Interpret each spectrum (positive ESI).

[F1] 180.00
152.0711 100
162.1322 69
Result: Likely inorganic or metal-containing ion. This scan alone may not settle the call. Retention time: 1009 s.

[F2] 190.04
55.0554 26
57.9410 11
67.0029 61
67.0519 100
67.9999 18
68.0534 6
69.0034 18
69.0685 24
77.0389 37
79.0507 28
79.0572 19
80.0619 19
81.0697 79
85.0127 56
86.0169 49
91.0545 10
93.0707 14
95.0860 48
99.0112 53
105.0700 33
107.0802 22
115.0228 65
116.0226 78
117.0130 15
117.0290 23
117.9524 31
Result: Likely inorganic or metal-containing ion. This scan alone may not settle the call. Retention time: 1005 s.

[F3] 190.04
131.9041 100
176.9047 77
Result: Likely inorganic or metal-containing ion. This scan alone may not settle the call. Retention time: 989 s.

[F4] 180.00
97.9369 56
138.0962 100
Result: Likely inorganic or metal-containing ion. This scan alone may not settle the call. Retention time: 997 s.

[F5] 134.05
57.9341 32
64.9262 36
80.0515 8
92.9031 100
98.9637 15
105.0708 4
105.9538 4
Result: Likely inorganic or metal-containing ion. Retention time: 991 s.

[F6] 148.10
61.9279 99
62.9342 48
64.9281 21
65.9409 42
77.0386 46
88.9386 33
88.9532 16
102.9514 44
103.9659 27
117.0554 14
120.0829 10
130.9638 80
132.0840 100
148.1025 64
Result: Likely inorganic or metal-containing ion. Retention time: 999 s.

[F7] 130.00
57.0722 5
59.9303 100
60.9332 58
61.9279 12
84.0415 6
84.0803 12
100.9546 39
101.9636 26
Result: Likely inorganic or metal-containing ion. Retention time: 993 s.

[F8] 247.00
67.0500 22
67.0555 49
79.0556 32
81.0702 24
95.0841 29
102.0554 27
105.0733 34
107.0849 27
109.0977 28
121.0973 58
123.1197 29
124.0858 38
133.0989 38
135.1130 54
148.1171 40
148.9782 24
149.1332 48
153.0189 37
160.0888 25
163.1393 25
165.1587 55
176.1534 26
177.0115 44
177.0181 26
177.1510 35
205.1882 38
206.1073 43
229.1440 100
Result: Likely inorganic or metal-containing ion. This scan alone may not settle the call. Retention time: 1005 s.

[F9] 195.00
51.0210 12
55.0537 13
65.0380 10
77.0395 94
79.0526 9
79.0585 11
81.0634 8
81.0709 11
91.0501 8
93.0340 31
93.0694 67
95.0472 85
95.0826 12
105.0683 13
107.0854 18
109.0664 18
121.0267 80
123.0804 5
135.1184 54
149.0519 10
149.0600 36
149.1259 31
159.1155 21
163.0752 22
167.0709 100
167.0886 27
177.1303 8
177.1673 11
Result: Unknown. Retention time: 988 s.

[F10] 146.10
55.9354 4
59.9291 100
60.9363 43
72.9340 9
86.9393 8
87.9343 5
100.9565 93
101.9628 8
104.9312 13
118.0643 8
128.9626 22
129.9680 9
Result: Likely inorganic or metal-containing ion. Retention time: 997 s.

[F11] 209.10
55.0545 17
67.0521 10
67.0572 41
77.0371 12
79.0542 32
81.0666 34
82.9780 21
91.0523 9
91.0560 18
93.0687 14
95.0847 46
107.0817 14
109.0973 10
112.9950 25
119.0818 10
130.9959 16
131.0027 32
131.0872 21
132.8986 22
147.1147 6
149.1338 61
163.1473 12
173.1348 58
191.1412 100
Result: Likely inorganic or metal-containing ion. This scan alone may not settle the call. Retention time: 988 s.

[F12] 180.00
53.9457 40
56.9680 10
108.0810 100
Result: Likely inorganic or metal-containing ion. This scan alone may not settle the call. Retention time: 995 s.

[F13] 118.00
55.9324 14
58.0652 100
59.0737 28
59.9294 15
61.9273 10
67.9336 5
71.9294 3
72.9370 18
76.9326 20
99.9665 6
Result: Likely inorganic or metal-containing ion. This scan alone may not settle the call. Retention time: 997 s.

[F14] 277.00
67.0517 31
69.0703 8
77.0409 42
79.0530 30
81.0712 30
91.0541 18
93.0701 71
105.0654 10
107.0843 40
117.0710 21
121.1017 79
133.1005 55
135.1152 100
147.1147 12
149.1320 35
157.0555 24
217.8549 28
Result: Likely inorganic or metal-containing ion. This scan alone may not settle the call. Retention time: 988 s.

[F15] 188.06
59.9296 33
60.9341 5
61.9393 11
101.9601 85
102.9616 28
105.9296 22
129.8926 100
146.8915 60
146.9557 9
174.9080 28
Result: Likely inorganic or metal-containing ion. Retention time: 998 s.

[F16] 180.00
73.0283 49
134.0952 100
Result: Likely inorganic or metal-containing ion. This scan alone may not settle the call. Retention time: 1005 s.

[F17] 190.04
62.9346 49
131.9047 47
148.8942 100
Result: Likely inorganic or metal-containing ion. This scan alone may not settle the call. Retention time: 994 s.

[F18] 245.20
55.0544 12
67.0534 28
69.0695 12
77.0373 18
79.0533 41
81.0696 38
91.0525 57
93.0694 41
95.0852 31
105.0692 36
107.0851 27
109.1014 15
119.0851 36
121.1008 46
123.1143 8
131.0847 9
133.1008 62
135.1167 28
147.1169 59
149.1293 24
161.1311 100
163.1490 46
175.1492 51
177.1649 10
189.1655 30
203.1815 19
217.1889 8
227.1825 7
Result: Likely inorganic or metal-containing ion. This scan alone may not settle the call. The spectrum may be mixed. Retention time: 1005 s.

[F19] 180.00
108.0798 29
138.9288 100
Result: Likely inorganic or metal-containing ion. This scan alone may not settle the call. Retention time: 993 s.

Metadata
Organism or sample type: Mus musculus
Mass spectrometer: ABI Sciex 5600 TripleTOF
This injection: genotype: wild type; material: serum; treatment: untreated control; chromatography: Reversed phase; ACQUITY UPLC BEH C18 (100 x 2.1mm,1.7um)
Study: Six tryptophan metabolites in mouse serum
